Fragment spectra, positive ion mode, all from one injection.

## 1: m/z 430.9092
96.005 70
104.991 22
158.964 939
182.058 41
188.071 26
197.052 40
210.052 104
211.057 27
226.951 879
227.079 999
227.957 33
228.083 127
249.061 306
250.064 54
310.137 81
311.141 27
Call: Likely inorganic or metal-containing ion. A better scan would help confirm this. It comes off at 1.5 min.

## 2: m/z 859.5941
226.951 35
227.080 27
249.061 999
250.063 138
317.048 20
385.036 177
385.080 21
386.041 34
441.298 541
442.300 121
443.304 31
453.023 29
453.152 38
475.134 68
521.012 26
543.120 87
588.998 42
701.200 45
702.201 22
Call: Best ion formula, uncertain: C52H84NaO8+. A better scan would help confirm this. It comes off at 1.6 min.
Assigned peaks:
249.061 C9H13O8+
Ranked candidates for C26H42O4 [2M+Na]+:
Diisononyl phthalate, CC(C)CCCCCCOC(=O)c1ccccc1C(=O)OCCCCCCC(C)C (21%)
bis(2,4-dimethylheptyl) benzene-1,2-dicarboxylate, CCCC(C)CC(C)COC(=O)c1ccccc1C(=O)OCC(C)CC(C)CCC (8%)
Bis(3,5,5-trimethylhexyl) phthalate, CC(CCOC(=O)c1ccccc1C(=O)OCCC(C)CC(C)(C)C)CC(C)(C)C (7%)
Dinonyl phthalate, CCCCCCCCCOC(=O)c1ccccc1C(=O)OCCCCCCCCC (4%)
bis(2,6-dimethylheptyl) benzene-1,2-dicarboxylate, CC(C)CCCC(C)COC(=O)c1ccccc1C(=O)OCC(C)CCCC(C)C (3%)
something else (57%)

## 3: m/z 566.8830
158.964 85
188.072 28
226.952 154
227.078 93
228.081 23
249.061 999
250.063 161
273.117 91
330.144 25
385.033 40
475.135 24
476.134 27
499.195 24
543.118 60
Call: Likely inorganic or metal-containing ion. A better scan would help confirm this. It comes off at 1.6 min.

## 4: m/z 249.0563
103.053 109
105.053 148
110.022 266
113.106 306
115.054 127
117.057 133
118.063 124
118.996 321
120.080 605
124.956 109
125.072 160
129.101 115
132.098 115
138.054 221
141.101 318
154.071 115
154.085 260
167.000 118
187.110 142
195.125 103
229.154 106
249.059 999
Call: By mass alone: 125.072 C6H9N2O+, 105.053 C4H9O3+. It comes off at 1.6 min.

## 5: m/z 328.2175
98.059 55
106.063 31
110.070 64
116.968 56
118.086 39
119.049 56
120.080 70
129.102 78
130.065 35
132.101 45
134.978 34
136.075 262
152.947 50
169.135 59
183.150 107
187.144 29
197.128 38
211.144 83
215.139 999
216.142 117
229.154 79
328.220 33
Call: Tentatively Ile-Pro-Val, CCC(C)C(N)C(=O)N1CCCC1C(=O)NC(C(=O)O)C(C)C or a related isomer (C16H29N3O4, [M+H]+). It comes off at 4.1 min.
Assigned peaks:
328.220 C16H30N3O4+ precursor
229.154 C11H21N2O3+ (C5H9NO lost)
211.144 C11H19N2O2+
183.150 C10H19N2O+
136.075 C8H10NO+
132.101 C6H14NO2+
129.102 C6H13N2O+
120.080 C8H10N+
119.049 C8H7O+
110.070 C5H8N3+
98.059 C5H8NO+
Ranked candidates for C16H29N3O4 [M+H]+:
Ile-Pro-Val, CCC(C)C(N)C(=O)N1CCCC1C(=O)NC(C(=O)O)C(C)C (31%)
Leu-Pro-Val, CC(C)CC(N)C(=O)N1CCCC1C(=O)NC(C(=O)O)C(C)C (6%)
Diprotin B, CC(C)CC(NC(=O)C1CCCN1C(=O)C(N)C(C)C)C(=O)O (4%)
something else (59%)

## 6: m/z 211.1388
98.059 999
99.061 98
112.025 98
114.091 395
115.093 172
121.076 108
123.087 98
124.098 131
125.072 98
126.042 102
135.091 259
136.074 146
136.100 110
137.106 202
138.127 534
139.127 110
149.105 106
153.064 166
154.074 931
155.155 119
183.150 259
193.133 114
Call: Not annotated. It comes off at 4.1 min.

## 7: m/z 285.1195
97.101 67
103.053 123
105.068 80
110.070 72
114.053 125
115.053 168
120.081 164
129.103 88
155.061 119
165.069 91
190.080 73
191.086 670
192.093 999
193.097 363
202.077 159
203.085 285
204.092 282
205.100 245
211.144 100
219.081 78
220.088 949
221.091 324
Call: Likely calcium adduct ion: CaC13H25O2S+. It comes off at 4.2 min.

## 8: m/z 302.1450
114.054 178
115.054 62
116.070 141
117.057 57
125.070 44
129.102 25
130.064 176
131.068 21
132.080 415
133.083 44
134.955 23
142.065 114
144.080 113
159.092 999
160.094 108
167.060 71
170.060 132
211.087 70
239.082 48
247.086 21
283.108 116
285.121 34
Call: Likely trp-pro, NC(Cc1c[nH]c2ccccc12)C(=O)N1CCCC1C(=O)O or a close isomer (C16H19N3O3, [M+H]+). It comes off at 4.3 min.
Assigned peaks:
239.082 C14H11N2O2+ (C2H9NO lost)
211.087 C13H11N2O+ (C3H9NO2 lost)
170.060 C11H8NO+
167.060 C11H7N2+
159.092 C10H11N2+
142.065 C10H8N+
132.080 C9H10N+
130.064 C9H8N+
125.070 C6H9N2O+
116.070 C5H10NO2+
115.054 C9H7+
114.054 C5H8NO2+
Ranked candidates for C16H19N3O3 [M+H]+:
trp-pro, NC(Cc1c[nH]c2ccccc12)C(=O)N1CCCC1C(=O)O (81%)
something else (19%)

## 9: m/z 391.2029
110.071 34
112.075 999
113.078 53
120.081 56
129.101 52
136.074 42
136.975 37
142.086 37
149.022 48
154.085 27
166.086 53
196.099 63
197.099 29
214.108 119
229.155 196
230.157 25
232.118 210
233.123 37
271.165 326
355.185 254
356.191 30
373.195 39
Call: Ion C17H31N2O8+, likely [M+H]+ of C17H30N2O8; structure open. It comes off at 4.4 min.
Assigned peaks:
355.185 C17H27N2O6+ (2 H2O lost)
271.165 C13H23N2O4+
229.155 C11H21N2O3+
214.108 C10H16NO4+
149.022 C8H5O3+
136.074 C8H10NO+
129.101 C6H13N2O+
120.081 C8H10N+
112.075 C6H10NO+

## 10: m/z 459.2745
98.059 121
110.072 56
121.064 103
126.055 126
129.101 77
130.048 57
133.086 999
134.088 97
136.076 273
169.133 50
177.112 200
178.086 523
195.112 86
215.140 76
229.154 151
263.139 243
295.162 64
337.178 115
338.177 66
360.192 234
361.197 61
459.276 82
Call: Tentatively decaethylene glycol, OCCOCCOCCOCCOCCOCCOCCOCCOCCOCCO (C20H42O11, [M+H]+). Much of the strong signal is not assigned to this ion. It comes off at 4.6 min.

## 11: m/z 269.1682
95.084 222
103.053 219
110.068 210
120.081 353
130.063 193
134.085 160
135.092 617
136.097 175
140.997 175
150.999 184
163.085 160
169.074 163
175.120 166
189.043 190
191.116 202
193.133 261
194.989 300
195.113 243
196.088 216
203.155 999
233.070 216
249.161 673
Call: Precursor loses HF to 249.161. It comes off at 4.8 min.

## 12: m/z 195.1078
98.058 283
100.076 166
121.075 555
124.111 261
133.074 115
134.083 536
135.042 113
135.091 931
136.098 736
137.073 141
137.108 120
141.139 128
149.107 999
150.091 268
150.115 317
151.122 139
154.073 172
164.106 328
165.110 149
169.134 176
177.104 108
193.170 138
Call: Not annotated. It comes off at 4.8 min.

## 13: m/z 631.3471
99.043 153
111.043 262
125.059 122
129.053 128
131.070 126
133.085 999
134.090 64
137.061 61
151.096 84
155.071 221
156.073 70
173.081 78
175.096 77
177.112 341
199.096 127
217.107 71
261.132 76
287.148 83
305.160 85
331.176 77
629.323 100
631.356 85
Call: Ion C28H55O15+, likely [M+H]+ of C28H54O15; structure open. It comes off at 5.0 min.
Assigned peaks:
631.356 C28H55O15+ precursor
331.176 C16H27O7+
305.160 C14H25O7+
287.148 C14H23O6+
261.132 C12H21O6+
217.107 C10H17O5+
199.096 C10H15O4+
173.081 C8H13O4+
155.071 C8H11O3+
151.096 C6H15O4+
137.061 C8H9O2+
129.053 C6H9O3+
125.059 C7H9O2+
111.043 C6H7O2+
99.043 C5H7O2+
Ranked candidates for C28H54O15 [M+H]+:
OCCOCCOCCOCCOCCOCCOC1COC2C(OCCOCCOCCOCCOCCO)COC12 (in silico) (5%)
O=C(O)CCCCC(=O)OCCOCCOCCOCCOCCOCCOCCOCCOCCOCCOCCO (4%)
O=C(CCCCC(=O)OCCOCCOCCOCCOCCOCCO)OCCOCCOCCOCCOCCO (in silico) (3%)
something else (88%)

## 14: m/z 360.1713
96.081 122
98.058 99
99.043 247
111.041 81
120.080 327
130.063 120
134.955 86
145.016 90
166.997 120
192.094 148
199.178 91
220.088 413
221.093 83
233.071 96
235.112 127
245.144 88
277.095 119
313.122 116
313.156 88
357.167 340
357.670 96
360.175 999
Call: By mass alone: 96.081 C6H10N+. It comes off at 5.1 min.

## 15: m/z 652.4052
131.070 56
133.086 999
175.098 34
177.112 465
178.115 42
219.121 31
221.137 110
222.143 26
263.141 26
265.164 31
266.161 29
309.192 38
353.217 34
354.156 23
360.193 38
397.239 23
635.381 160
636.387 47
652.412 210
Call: [M+NH4]+ of C28H58O15, probably HO-PEG14-OH, OCCOCCOCCOCCOCCOCCOCCOCCOCCOCCOCCOCCOCCOCCO. Likely class: Organooxygen compounds. It comes off at 5.2 min.
Assigned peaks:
652.412 C28H62NO15+ precursor
635.381 C28H59O15+ (NH3 lost)
Ranked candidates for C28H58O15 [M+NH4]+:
HO-PEG14-OH, OCCOCCOCCOCCOCCOCCOCCOCCOCCOCCOCCOCCOCCOCCO (82%)
something else (18%)

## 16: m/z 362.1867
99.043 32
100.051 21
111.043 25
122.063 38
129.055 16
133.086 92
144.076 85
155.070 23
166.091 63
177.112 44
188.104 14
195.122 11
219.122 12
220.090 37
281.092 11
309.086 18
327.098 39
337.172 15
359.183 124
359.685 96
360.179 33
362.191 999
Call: Not annotated. It comes off at 5.3 min.

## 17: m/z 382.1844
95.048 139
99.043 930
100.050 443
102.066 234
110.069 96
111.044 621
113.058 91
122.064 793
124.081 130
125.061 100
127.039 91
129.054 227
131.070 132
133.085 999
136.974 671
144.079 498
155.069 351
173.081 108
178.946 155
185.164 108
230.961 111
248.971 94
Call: Best ion formula, uncertain: C19H28NO7+. It comes off at 5.3 min.
Assigned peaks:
173.081 C8H13O4+
155.069 C8H11O3+
129.054 C6H9O3+
127.039 C6H7O3+
125.061 C7H9O2+
113.058 C6H9O2+
111.044 C6H7O2+
99.043 C5H7O2+
95.048 C6H7O+

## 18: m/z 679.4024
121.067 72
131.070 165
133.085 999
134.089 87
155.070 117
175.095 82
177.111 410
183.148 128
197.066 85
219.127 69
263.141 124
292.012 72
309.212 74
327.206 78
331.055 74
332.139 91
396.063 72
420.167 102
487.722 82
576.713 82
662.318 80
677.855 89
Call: [M+H]+ of C30H62O16, probably HO-PEG15-OH, OCCOCCOCCOCCOCCOCCOCCOCCOCCOCCOCCOCCOCCOCCOCCO. It comes off at 5.3 min.
Assigned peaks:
327.206 C25H27+
263.141 C19H19O+
197.066 C6H13O7+
155.070 C8H11O3+
Ranked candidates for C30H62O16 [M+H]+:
HO-PEG15-OH, OCCOCCOCCOCCOCCOCCOCCOCCOCCOCCOCCOCCOCCOCCOCCO (85%)
something else (15%)

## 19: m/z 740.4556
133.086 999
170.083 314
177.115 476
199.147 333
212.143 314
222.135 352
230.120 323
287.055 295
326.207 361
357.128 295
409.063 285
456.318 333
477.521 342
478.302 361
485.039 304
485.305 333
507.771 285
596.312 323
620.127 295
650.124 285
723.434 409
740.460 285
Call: Best ion formula, uncertain: C32H70NO17+. A better scan would help confirm this. It comes off at 5.5 min.
Assigned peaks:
740.460 C32H70NO17+ precursor
723.434 C32H67O17+ (NH3 lost)
596.312 C23H50NO16+
456.318 C21H46NO9+
287.055 C15H11O6+
212.143 C15H18N+
199.147 C15H19+

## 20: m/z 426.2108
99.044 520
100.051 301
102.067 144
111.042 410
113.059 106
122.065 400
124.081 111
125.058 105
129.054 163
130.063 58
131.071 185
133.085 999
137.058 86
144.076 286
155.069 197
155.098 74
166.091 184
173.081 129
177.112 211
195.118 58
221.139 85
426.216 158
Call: Unknown. It comes off at 5.5 min.

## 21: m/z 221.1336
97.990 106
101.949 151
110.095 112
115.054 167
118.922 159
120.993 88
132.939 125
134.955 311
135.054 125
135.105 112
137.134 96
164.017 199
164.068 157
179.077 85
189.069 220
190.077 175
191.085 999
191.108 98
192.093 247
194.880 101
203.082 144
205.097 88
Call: No annotation. It comes off at 5.5 min.

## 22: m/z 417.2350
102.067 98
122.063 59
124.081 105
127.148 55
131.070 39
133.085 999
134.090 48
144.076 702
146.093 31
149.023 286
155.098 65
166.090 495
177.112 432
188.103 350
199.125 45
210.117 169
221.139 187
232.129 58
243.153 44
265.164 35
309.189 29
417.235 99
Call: Ion C23H33N2O5+, likely [M+H]+ of C23H32N2O5; structure open. A better scan would help confirm this. It comes off at 5.6 min.
Assigned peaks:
417.235 C23H33N2O5+ precursor
149.023 C8H5O3+
127.148 C9H19+

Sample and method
Organism: Photorhabdus or Xenorhabdus
Instrument: impact
Preparation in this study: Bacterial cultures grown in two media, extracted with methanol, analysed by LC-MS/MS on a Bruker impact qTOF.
Extract: methanol
Method: Bruker impact qTOF LC-MS/MS
Material: bacterial culture extract
Study: PhotoXeno Thai screen
Accession: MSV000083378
